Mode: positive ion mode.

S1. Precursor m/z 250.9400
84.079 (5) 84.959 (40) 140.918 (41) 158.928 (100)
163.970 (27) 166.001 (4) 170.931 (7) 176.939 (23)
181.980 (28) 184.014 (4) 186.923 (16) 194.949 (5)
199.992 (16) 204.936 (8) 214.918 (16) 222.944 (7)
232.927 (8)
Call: Reads as inorganic or metal-containing ion. tR 0.2 min.

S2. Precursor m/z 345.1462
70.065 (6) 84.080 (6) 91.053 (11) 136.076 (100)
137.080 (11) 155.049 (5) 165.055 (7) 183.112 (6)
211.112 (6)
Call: [M+H]+ of C18H20N2O5; a weak lead is Tyr-Tyr, NC(Cc1ccc(O)cc1)C(=O)NC(Cc1ccc(O)cc1)C(=O)O or something close to it. Likely class: Carboxylic acids and derivatives. tR 0.9 min.
Annotated peaks: 211.112: C15H15O+; 165.055: C9H9O3+; 155.049: C11H7O+; 136.076: C8H10NO+; 70.065: C4H8N+
Chance of each structure for C18H20N2O5 [M+H]+: Tyr-Tyr, NC(Cc1ccc(O)cc1)C(=O)NC(Cc1ccc(O)cc1)C(=O)O (67%); other (33%)

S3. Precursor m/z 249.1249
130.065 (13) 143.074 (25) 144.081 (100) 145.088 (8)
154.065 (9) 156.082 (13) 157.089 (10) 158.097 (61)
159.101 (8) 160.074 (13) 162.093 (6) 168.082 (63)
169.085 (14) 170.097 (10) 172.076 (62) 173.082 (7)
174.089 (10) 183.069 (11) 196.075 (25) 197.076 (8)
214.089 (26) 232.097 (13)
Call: C13H17N2O3+; most likely C13H16N2O3 as [M+H]+. No structure assigned. tR 1.1 min.
Annotated peaks: 232.097: C13H14NO3+; 196.075: C13H10NO+; 183.069: C12H9NO+•; 172.076: C11H10NO+; 170.097: C12H12N+; 168.082: C12H10N+; 162.093: C10H12NO+; 158.097: C11H12N+; 154.065: C11H8N+; 144.081: C10H10N+; 143.074: C10H9N+•; 130.065: C9H8N+
Chance of each structure for C13H16N2O3 [M+H]+: 2-amino-3-[2-(2-hydroxyethyl)-1H-indol-3-yl]propanoic acid, NC(Cc1c(CCO)[nH]c2ccccc12)C(=O)O (26%); NC(CC12COCC1Nc1ccccc12)C(=O)O (6%); NC(CC12CCOC1Nc1ccccc12)C(=O)O (4%); NC(CC12OCCC1Nc1ccccc12)C(=O)O (4%); other (60%)

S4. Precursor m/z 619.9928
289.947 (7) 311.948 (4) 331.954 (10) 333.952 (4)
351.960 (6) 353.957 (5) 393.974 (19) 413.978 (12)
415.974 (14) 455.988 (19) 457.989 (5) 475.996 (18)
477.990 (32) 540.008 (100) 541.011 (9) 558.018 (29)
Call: Reads as inorganic or metal-containing ion. tR 2.5 min.

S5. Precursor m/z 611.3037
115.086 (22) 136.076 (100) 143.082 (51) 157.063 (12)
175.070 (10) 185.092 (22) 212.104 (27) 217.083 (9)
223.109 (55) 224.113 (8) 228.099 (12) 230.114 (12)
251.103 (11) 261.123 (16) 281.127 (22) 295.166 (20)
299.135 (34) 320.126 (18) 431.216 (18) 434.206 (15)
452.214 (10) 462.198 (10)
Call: C27H43N6O10+; most likely C27H42N6O10 as [M+H]+. No structure assigned. Likely class: Polypeptides. A better scan would help confirm this. tR 2.9 min.
Annotated peaks: 462.198: C21H28N5O7+; 452.214: C20H30N5O7+; 431.216: C18H31N4O8+; 261.123: C14H17N2O3+; 230.114: C9H16N3O4+; 228.099: C9H14N3O4+; 223.109: C11H15N2O3+; 212.104: C9H14N3O3+; 185.092: C8H13N2O3+; 157.063: C9H7N3+•; 143.082: C6H11N2O2+; 136.076: C8H10NO+; 115.086: C5H11N2O+

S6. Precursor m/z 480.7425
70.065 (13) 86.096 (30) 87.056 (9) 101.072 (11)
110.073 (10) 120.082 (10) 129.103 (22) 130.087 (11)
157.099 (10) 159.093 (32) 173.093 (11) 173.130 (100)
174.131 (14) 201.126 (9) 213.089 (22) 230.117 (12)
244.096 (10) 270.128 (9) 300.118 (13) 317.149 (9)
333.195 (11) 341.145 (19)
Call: Small ions: 130.087 C6H12NO2+, 129.103 C6H13N2O+, 120.082 C8H10N+, 101.072 C4H9N2O+, 87.056 C3H7N2O+, 86.096 C5H12N+, 70.065 C4H8N+. Often a marker: 86.096 (leucine or isoleucine immonium); isomers are possible. No confident formula. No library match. tR 2.9 min.

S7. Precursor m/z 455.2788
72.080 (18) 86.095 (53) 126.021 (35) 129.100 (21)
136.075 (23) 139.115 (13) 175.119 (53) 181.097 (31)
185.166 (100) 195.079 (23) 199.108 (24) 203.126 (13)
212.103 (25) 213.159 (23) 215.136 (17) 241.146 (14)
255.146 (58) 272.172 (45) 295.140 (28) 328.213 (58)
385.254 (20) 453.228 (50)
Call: Small ions: 72.080 C4H10N+. No confident formula. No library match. tR 3.0 min.

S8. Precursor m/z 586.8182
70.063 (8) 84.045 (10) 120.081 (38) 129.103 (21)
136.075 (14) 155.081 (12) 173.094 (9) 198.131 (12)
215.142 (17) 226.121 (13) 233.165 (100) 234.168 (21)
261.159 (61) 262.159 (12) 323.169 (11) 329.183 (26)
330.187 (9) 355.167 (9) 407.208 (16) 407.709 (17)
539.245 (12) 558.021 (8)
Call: Small ions: 129.103 C6H13N2O+, 120.081 C8H10N+, 84.045 C4H6NO+. Often a marker: 120.081 (phenylalanine immonium); isomers are possible. No confident formula. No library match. tR 3.0 min.

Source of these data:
Sample origin: Acinonyx jubatus
Acquired on: maXis
Study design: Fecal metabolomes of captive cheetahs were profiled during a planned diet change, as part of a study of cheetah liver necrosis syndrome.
Material: feces
Extract: 50% methanol
Treatment: diet transition phase 3
Method: C18 UHPLC, maXis Q-TOF, positive mode
Project: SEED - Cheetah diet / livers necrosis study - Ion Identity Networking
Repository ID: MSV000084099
